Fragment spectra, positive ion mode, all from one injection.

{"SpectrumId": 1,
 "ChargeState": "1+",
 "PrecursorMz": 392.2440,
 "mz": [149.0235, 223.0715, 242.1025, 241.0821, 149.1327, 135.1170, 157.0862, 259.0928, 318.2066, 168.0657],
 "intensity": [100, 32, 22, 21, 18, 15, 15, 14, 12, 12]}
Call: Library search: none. No formula scored well. Retention 2538 s.

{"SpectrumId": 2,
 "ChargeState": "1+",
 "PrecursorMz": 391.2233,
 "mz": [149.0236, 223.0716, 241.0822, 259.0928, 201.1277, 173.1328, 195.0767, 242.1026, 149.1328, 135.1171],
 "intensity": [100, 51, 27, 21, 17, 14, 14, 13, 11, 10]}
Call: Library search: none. No formula scored well. Small ions: 173.1328 C13H17+. Retention 2538 s.

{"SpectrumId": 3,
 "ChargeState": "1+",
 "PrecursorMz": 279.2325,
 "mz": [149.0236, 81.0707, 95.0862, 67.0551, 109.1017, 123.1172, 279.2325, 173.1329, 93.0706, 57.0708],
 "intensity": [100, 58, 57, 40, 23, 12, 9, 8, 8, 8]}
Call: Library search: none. No formula scored well. Small ions: 123.1172 C9H15+, 109.1017 C8H13+, 95.0862 C7H11+, 93.0706 C7H9+, 81.0707 C6H9+, 67.0551 C5H7+, 57.0708 C4H9+. Retention 2540 s.

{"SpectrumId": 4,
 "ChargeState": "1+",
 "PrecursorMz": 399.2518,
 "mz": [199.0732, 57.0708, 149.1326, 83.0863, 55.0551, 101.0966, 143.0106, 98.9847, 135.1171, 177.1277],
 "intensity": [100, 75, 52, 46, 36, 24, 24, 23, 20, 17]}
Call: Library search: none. No formula scored well. Small ions: 101.0966 C6H13O+, 83.0863 C6H11+, 57.0708 C4H9+, 55.0551 C4H7+. Retention 2538 s.

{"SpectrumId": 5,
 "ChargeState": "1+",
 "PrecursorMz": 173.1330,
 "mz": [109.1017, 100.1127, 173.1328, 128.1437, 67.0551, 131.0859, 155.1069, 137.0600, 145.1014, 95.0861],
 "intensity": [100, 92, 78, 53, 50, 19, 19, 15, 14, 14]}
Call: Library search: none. No formula scored well. Small ions: 145.1014 C11H13+, 131.0859 C10H11+, 95.0861 C7H11+, 67.0551 C5H7+. Retention 2534 s.

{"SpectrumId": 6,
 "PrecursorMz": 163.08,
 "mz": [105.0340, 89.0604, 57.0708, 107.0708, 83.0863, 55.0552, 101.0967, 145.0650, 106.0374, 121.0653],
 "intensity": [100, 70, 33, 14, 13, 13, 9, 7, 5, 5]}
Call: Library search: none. No formula scored well. Small ions: 101.0967 C6H13O+, 89.0604 C4H9O2+, 83.0863 C6H11+, 57.0708 C4H9+, 55.0552 C4H7+. Often a marker: 89.0604 (polyethylene glycol unit); isomers are possible. Retention 2534 s.

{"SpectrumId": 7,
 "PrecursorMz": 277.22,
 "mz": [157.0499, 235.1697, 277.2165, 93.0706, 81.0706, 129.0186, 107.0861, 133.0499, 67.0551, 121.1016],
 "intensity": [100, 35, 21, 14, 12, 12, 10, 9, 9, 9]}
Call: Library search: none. No formula scored well. Small ions: 67.0551 C5H7+. Retention 2540 s.

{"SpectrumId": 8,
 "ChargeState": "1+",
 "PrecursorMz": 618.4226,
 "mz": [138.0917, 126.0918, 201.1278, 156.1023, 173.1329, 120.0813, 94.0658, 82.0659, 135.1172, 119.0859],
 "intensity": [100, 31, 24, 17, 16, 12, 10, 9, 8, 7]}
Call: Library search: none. No formula scored well. Small ions: 173.1329 C13H17+, 126.0918 C7H12NO+, 120.0813 C8H10N+, 119.0859 C9H11+, 94.0658 C6H8N+, 82.0659 C5H8N+. Retention 2536 s.

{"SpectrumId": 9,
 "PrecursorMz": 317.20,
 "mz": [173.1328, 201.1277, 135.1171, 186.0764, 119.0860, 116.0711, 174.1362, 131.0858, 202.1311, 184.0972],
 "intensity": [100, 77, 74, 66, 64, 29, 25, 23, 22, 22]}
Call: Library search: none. No formula scored well. Small ions: 173.1328 C13H17+, 131.0858 C10H11+, 119.0860 C9H11+, 116.0711 C5H10NO2+. Retention 2537 s.

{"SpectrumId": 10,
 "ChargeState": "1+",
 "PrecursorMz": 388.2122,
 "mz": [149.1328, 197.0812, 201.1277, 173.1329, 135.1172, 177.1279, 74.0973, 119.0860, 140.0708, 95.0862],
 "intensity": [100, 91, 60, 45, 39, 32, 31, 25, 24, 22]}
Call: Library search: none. No formula scored well. Small ions: 173.1329 C13H17+, 119.0860 C9H11+, 95.0862 C7H11+, 74.0973 C4H12N+. Retention 2540 s.

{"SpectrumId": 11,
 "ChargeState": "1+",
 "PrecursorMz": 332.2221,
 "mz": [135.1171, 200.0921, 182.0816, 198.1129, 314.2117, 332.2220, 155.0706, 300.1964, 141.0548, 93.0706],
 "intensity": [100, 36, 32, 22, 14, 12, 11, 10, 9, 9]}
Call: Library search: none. No formula scored well. Small ions: 93.0706 C7H9+. Retention 2535 s.

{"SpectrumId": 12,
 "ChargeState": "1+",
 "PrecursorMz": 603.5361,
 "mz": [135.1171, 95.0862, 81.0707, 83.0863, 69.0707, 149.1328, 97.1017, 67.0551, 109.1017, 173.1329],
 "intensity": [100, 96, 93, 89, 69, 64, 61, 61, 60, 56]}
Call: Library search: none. No formula scored well. Small ions: 173.1329 C13H17+, 109.1017 C8H13+, 97.1017 C7H13+, 95.0862 C7H11+, 83.0863 C6H11+, 81.0707 C6H9+, 69.0707 C5H9+, 67.0551 C5H7+. Retention 2540 s.

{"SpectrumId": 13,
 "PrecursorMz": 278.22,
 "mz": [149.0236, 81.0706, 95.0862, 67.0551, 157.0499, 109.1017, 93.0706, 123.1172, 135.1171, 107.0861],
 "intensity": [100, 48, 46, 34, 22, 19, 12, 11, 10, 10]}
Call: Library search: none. No formula scored well. Small ions: 123.1172 C9H15+, 109.1017 C8H13+, 95.0862 C7H11+, 81.0706 C6H9+, 67.0551 C5H7+. Retention 2534 s.

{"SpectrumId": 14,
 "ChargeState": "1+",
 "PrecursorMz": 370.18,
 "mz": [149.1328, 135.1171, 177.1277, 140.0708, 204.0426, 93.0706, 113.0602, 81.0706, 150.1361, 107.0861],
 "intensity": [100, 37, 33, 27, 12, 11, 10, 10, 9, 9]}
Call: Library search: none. No formula scored well. Small ions: 113.0602 C6H9O2+, 107.0861 C8H11+, 93.0706 C7H9+, 81.0706 C6H9+. Retention 2535 s.

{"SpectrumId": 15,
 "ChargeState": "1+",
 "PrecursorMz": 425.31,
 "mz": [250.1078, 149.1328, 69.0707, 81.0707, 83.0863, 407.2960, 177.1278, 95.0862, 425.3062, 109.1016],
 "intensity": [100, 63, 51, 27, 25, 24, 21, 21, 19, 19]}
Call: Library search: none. No formula scored well. Small ions: 109.1016 C8H13+, 95.0862 C7H11+, 83.0863 C6H11+, 81.0707 C6H9+, 69.0707 C5H9+. Retention 2539 s.

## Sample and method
Sample origin: Aspergillus aculeatus
MS platform: Q Exactive
Study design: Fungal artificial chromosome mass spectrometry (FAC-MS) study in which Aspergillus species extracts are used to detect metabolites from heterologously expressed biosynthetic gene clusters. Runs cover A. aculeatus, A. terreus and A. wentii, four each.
Dataset: FAC-MS A terreus
Keywords: FAC-MS
